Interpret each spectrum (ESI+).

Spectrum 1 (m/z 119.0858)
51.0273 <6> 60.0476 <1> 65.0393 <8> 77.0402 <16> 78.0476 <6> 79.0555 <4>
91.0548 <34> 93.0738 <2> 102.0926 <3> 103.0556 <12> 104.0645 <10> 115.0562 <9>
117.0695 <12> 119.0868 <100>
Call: Neutral losses: C2H4 to 91.0548, C3H6 to 77.0402. The ion is C9H11+. Possibly formed in the source. Eluted at 0.6 min.

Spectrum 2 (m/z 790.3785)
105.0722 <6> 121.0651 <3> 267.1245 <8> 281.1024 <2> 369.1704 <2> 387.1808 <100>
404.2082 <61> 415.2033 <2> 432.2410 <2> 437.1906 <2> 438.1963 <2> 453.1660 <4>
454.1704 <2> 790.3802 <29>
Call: Best ion formula, uncertain: C44H56NO12+. Another ion of the same compound would help confirm this. Eluted at 0.5 min.

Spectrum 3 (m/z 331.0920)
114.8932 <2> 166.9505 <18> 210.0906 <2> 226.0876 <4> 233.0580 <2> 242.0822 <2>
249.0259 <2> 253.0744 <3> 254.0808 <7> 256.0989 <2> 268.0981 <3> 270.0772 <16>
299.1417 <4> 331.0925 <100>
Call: Best ion formula, uncertain: C16H15N2O6+. Eluted at 0.4 min.
Possible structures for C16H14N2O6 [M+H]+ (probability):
  COC(=O)c1c(C)nc(C)c(C(=O)O)c1-c1ccccc1[N+](=O)[O-], p=0.10
  not listed, p=0.90

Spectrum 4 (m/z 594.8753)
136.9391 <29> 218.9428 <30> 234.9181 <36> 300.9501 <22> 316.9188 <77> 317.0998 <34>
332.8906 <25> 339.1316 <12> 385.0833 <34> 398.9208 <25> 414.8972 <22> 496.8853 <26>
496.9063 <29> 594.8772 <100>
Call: Likely inorganic or metal-containing ion. Eluted at 0.4 min.

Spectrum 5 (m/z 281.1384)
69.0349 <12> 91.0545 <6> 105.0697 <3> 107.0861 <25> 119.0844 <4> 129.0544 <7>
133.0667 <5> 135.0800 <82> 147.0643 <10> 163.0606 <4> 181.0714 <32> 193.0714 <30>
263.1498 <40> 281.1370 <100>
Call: Neutral losses: C6H10O4 to 135.0800. Fragment formulas: 135.0800 C9H11O+, 129.0544 C6H9O3+, 107.0861 C8H11+, 91.0545 C7H7+. Best ion formula, uncertain: C15H21O5+. Eluted at 0.4 min.

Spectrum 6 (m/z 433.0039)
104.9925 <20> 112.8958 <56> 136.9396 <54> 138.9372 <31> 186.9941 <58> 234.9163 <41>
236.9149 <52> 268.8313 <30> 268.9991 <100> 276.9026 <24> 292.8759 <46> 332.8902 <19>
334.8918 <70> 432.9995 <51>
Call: Likely inorganic or metal-containing ion. Eluted at 0.4 min.

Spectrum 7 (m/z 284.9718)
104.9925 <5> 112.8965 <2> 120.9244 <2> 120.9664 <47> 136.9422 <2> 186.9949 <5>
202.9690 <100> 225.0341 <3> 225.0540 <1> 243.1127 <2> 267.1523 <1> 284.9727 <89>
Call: Likely inorganic or metal-containing ion. Eluted at 0.4 min.

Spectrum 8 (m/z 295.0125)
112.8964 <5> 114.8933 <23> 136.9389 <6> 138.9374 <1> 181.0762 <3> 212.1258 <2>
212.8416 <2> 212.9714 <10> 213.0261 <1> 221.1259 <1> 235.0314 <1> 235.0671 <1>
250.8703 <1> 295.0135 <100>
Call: Likely inorganic or metal-containing ion. Eluted at 0.4 min.

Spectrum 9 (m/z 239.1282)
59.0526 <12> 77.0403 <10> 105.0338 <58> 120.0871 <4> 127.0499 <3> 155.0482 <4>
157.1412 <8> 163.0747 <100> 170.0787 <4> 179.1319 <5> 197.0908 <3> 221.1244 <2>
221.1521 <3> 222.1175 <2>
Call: Ion C13H19O4+, likely [M+H]+ of C13H18O4; structure open. Likely class: Benzene and substituted derivatives. A better scan would help confirm this. Eluted at 0.5 min.
Possible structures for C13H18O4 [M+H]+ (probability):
  1-(2-hydroxypropoxy)propan-2-yl benzoate, CC(O)COCC(C)OC(=O)c1ccccc1, p=0.16
  1-(1-hydroxypropan-2-yloxy)propan-2-yl benzoate, CC(CO)OCC(C)OC(=O)c1ccccc1, p=0.05
  2-(2-hydroxypropoxy)propyl benzoate, CC(O)COC(C)COC(=O)c1ccccc1, p=0.03
  3-(3-hydroxypropoxy)propyl benzoate, O=C(OCCCOCCCO)c1ccccc1, p=0.03
  not listed, p=0.73

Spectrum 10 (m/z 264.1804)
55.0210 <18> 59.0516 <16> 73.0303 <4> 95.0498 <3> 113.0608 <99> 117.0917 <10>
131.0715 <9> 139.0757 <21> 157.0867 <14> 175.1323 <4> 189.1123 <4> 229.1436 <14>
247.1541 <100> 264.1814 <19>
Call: Neutral losses: NH3 to 247.1541, H2O + NH3 to 229.1436. Ion C12H26NO5+, likely [M+NH4]+ of C12H22O5; structure open. Eluted at 0.5 min.

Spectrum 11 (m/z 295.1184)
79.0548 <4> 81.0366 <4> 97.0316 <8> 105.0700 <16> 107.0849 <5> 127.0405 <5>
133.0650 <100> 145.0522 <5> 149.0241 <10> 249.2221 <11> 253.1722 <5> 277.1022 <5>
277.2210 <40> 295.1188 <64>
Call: Neutral losses: C6H10O5 to 133.0650. The ion is C15H19O6+. A better scan would help confirm this. Eluted at 0.6 min.

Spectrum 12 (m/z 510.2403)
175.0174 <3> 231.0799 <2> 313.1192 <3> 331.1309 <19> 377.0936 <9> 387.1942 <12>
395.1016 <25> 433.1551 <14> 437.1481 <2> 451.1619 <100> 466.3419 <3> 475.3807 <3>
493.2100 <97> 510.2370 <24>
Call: Assigned ions: 493.2100 C22H39O8P2+, 433.1551 C19H31O7P2+, 395.1016 C15H25O8P2+. Ion C22H42NO8P2+, likely [M+NH4]+ of C22H38O8P2; structure open. Eluted at 0.8 min.

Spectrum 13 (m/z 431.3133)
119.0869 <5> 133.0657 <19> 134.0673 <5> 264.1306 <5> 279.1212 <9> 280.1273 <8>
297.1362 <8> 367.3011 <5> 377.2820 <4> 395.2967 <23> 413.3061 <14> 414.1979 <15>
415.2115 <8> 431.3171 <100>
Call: Neutral losses: 3 H2O to 377.2820. Likely CC(CCCC(C)C1CCC2C3C(O)CC4=CC(=O)CCC4(C)C3CCC12C)C(=O)O (C27H42O4, [M+H]+). Likely class: Steroids and steroid derivatives. Eluted at 0.7 min.
Possible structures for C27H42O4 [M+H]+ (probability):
  CC(CCCC(C)C1CCC2C3C(O)CC4=CC(=O)CCC4(C)C3CCC12C)C(=O)O, p=0.74
  CC(CCCC(C)C1(O)CCC2C3CCC4=CC(=O)CCC4(C)C3CCC21C)C(=O)O, p=0.04
  not listed, p=0.22

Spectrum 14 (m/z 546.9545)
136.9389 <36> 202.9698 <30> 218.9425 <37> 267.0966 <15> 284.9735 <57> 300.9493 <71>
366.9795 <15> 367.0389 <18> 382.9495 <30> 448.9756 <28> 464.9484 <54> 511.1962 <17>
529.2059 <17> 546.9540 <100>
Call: Likely inorganic or metal-containing ion. Eluted at 0.4 min.

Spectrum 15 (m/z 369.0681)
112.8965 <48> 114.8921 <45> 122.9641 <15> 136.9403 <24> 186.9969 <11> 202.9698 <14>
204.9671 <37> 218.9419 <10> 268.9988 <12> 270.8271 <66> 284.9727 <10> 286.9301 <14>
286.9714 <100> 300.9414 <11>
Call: The ion is C16H14N2NaO7+. Another ion of the same compound would help confirm this. Eluted at 0.4 min.

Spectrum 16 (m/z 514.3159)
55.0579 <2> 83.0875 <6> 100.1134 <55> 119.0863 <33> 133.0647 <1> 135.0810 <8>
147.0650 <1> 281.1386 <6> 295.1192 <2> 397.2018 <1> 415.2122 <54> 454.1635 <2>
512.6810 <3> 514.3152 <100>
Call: By mass alone: 135.0810 C9H11O+, 119.0863 C9H11+. Eluted at 0.7 min.

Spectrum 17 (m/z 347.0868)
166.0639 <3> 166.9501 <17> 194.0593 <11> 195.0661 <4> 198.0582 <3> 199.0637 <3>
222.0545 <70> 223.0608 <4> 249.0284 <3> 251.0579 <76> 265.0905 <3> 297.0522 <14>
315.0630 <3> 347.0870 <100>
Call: Assigned ions: 297.0522 C15H9N2O5+, 222.0545 C14H8NO2+, 194.0593 C13H8NO+. [M+H]+ of C16H14N2O7; a weak lead is COC(=O)c1c(C)nc(CO)c(C(=O)O)c1-c1ccccc1[N+](=O)[O-] or something close to it. Likely class: Benzene and substituted derivatives. Eluted at 0.4 min.
Possible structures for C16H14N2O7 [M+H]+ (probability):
  COC(=O)c1c(C)nc(CO)c(C(=O)O)c1-c1ccccc1[N+](=O)[O-], p=0.35
  COC(=O)c1c(C)nc(CO)c(C(=O)O)c1-c1cccc([N+](=O)[O-])c1 (in silico), p=0.04
  not listed, p=0.61

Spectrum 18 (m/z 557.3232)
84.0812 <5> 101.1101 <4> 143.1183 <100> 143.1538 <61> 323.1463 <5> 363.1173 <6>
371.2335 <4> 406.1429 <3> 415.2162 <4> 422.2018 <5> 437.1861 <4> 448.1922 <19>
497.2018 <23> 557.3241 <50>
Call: By mass alone: 143.1538 C8H19N2+, 143.1183 C7H15N2O+. Eluted at 0.6 min.

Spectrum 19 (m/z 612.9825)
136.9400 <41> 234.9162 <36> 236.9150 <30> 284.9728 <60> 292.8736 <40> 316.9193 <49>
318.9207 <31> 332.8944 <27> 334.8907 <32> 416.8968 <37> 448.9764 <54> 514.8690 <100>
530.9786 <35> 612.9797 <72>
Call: Likely inorganic or metal-containing ion. Eluted at 0.4 min.

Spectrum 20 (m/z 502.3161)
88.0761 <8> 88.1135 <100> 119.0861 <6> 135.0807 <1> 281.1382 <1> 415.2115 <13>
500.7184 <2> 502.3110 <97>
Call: By mass alone: 119.0861 C9H11+, 88.0761 C4H10NO+. Eluted at 0.7 min.

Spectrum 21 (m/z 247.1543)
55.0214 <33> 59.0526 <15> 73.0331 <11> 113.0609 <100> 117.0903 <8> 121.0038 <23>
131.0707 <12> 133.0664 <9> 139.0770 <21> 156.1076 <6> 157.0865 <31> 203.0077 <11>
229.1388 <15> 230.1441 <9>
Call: By mass alone: 157.0865 C8H13O3+, 131.0707 C6H11O3+. Eluted at 0.4 min.

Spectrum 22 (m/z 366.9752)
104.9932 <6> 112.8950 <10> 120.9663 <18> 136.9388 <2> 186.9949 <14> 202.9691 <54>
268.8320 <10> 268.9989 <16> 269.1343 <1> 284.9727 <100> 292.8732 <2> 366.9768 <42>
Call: Likely inorganic or metal-containing ion. Eluted at 0.4 min.

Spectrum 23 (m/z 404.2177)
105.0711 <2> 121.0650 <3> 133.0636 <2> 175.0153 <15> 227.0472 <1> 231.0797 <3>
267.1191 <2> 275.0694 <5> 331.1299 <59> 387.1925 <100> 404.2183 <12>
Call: Likely metal adduct ion. Eluted at 0.8 min.

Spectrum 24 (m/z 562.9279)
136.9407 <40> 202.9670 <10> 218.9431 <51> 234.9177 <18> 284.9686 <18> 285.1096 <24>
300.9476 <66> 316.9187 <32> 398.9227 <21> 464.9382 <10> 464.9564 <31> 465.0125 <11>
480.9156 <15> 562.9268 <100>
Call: Likely inorganic or metal-containing ion. Eluted at 0.4 min.

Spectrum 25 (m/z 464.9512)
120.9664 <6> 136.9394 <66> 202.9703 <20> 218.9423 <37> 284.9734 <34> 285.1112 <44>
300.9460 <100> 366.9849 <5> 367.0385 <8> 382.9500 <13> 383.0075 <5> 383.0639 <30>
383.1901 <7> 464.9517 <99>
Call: Likely inorganic or metal-containing ion. Eluted at 0.4 min.

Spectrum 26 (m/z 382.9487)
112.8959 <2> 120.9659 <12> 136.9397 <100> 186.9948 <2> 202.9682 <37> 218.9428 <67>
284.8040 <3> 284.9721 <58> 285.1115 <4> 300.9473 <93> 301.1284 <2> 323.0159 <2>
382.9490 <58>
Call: Likely inorganic or metal-containing ion. Eluted at 0.4 min.

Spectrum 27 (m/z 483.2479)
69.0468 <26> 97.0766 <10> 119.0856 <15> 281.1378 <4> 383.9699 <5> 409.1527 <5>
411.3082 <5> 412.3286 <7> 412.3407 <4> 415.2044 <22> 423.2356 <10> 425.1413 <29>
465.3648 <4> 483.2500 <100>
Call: By mass alone: 119.0856 C9H11+, 97.0766 C5H9N2+. Eluted at 0.5 min.

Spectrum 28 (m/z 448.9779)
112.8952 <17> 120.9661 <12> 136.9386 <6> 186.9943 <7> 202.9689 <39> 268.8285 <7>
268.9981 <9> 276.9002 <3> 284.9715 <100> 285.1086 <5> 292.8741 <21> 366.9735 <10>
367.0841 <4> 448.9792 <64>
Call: Likely inorganic or metal-containing ion. Eluted at 0.4 min.

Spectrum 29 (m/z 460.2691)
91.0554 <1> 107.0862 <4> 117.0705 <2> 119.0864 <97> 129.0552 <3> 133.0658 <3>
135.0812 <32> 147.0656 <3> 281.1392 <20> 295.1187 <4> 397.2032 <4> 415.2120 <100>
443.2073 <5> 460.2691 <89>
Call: Neutral losses: C2H7N to 415.2120. Assigned ions: 415.2120 C24H31O6+, 281.1392 C15H21O5+, 135.0812 C9H11O+, 119.0864 C9H11+. Best ion formula, uncertain: C26H38NO6+. Eluted at 0.7 min.

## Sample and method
Organism: Homo sapiens
Treatment: rest
Material: plasma
Method: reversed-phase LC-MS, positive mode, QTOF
Clinical group: scleroderma with PAH
Dataset: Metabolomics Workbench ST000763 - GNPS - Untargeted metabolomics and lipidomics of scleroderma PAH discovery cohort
